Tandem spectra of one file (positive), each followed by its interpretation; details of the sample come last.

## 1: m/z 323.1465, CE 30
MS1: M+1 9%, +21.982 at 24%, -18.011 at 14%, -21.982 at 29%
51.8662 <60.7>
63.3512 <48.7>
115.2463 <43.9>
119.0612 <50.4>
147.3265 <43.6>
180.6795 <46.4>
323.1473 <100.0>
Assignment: Ion formula probably C15H24NaO6+. This ion alone may not settle the call. Some main peaks are unassigned, so the spectrum may be mixed. Elutes at 26.4 min.

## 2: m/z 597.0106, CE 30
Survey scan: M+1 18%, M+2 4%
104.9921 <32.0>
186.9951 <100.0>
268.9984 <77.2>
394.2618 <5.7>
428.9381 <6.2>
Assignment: Probably not a sample metabolite as such: salt cluster ion, C14H21O14Na8+. Estimated probability 0.94. Elutes at 26.4 min.

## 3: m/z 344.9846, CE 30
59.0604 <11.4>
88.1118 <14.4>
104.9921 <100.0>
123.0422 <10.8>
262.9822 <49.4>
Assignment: By mass alone: 88.1118 C5H14N+, 59.0604 C2H7N2+. The spectrum may be mixed. Elutes at 26.4 min.

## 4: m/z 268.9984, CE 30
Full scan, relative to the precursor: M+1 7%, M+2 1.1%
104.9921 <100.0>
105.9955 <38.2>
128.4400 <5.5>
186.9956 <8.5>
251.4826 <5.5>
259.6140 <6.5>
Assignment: Probably not a sample metabolite as such: salt cluster ion, C6H9O6Na4+. Estimated probability 0.97. Elutes at 26.3 min.

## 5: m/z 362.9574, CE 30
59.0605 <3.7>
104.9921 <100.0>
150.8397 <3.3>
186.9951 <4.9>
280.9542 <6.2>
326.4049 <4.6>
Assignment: Probably not a sample metabolite as such: salt cluster ion, C2H11O9Na8+. Estimated probability 0.95. The spectrum may be mixed. Elutes at 26.3 min.

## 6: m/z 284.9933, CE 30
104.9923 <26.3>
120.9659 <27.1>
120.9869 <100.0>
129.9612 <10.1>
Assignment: Likely inorganic or metal-containing ion. Estimated probability 0.80. The spectrum may be mixed. Elutes at 26.3 min.

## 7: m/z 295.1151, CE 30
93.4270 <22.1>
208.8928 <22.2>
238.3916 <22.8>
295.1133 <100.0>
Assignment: The ion is C13H20NaO6+. This ion alone may not settle the call. The spectrum may be mixed. Elutes at 26.3 min.

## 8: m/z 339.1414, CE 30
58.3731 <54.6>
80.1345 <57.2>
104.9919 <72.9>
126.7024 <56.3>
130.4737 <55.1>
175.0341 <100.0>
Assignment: The ion is C15H24NaO7+. This ion alone may not settle the call. Some main peaks are unassigned, so the spectrum may be mixed. The spectrum may be mixed. Elutes at 26.3 min.

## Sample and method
MS platform: Thermo Orbitrap ID-X Tribrid
Study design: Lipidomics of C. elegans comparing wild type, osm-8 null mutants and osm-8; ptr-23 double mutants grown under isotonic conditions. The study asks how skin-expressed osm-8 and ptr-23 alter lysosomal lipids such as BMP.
Sample: method: positive mode lipidomics, C18; run type: pooled QC; chromatography: Reversed phase; Thermo Accucore Vanquish C18+ UHPLC (100 x 2.1mm, 1.5um); material: Worms
Study: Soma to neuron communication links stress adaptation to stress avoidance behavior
